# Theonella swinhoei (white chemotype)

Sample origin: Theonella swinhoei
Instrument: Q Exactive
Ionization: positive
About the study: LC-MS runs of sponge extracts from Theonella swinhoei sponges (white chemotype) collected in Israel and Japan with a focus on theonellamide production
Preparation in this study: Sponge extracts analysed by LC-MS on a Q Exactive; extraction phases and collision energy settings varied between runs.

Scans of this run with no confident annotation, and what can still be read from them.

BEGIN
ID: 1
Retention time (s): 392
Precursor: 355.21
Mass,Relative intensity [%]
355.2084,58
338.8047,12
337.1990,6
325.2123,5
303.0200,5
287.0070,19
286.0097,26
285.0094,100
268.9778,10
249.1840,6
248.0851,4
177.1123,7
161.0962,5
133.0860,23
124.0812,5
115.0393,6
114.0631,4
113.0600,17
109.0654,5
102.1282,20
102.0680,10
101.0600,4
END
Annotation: By mass alone: 115.0393 C5H7O3+, 113.0600 C6H9O2+, 102.1282 C6H16N+. No confident formula. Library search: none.

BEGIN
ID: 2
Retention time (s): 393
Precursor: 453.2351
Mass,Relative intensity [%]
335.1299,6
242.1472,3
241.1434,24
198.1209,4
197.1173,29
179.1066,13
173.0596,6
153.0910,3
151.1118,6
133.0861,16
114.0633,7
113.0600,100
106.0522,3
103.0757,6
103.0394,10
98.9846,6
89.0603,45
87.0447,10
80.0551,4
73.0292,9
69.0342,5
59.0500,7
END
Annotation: By mass alone: 133.0861 C6H13O3+, 113.0600 C6H9O2+, 103.0757 C5H11O2+, 103.0394 C4H7O3+, 89.0603 C4H9O2+, 87.0447 C4H7O2+, 73.0292 C3H5O2+, 69.0342 C4H5O+, 59.0500 C3H7O+. No confident formula. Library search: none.

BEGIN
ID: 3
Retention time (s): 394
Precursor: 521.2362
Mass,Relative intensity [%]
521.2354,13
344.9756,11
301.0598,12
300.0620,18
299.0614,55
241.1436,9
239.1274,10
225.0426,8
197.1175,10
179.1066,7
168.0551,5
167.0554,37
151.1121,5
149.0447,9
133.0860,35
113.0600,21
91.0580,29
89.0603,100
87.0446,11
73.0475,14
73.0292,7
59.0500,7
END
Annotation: By mass alone: 151.1121 C10H15O+, 113.0600 C6H9O2+, 89.0603 C4H9O2+, 87.0446 C4H7O2+, 73.0292 C3H5O2+, 59.0500 C3H7O+. No confident formula. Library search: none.

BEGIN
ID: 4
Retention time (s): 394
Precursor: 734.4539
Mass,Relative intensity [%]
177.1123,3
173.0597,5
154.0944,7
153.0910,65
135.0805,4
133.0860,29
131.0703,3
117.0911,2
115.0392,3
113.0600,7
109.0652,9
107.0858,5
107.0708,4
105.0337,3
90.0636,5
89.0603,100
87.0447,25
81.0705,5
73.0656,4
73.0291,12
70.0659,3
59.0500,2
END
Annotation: By mass alone: 113.0600 C6H9O2+, 109.0652 C7H9O+, 107.0858 C8H11+, 89.0603 C4H9O2+, 87.0447 C4H7O2+, 81.0705 C6H9+, 73.0291 C3H5O2+. No confident formula. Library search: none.

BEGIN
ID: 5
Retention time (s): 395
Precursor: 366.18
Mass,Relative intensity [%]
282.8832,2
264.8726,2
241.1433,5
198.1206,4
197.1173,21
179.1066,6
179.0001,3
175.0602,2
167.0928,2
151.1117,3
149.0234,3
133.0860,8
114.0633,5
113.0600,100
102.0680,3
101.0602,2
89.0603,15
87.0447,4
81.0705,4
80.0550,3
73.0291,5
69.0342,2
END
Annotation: By mass alone: 113.0600 C6H9O2+, 89.0603 C4H9O2+. No confident formula. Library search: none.

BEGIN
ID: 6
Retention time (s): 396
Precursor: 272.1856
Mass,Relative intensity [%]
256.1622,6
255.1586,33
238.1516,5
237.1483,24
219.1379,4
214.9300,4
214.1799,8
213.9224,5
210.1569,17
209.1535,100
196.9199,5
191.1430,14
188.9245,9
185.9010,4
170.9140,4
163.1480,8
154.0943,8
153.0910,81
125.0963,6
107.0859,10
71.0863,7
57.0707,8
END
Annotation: By mass alone: 125.0963 C8H13O+, 107.0859 C8H11+, 71.0863 C5H11+, 57.0707 C4H9+. No confident formula. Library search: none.

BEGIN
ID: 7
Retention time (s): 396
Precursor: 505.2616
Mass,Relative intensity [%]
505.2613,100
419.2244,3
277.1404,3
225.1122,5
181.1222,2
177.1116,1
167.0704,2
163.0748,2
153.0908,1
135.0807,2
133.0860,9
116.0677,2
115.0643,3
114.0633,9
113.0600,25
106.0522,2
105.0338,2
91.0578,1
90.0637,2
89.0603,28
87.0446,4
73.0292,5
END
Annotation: By mass alone: 135.0807 C9H11O+, 113.0600 C6H9O2+, 89.0603 C4H9O2+, 87.0446 C4H7O2+, 73.0292 C3H5O2+. No confident formula. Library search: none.

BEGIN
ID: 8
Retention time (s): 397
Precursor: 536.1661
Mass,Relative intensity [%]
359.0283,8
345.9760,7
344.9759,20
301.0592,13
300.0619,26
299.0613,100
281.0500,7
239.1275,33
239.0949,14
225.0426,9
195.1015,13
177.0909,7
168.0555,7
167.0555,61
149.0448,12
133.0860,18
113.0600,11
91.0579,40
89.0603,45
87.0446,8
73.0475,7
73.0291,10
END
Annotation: By mass alone: 113.0600 C6H9O2+, 89.0603 C4H9O2+, 87.0446 C4H7O2+, 73.0291 C3H5O2+. No confident formula. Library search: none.
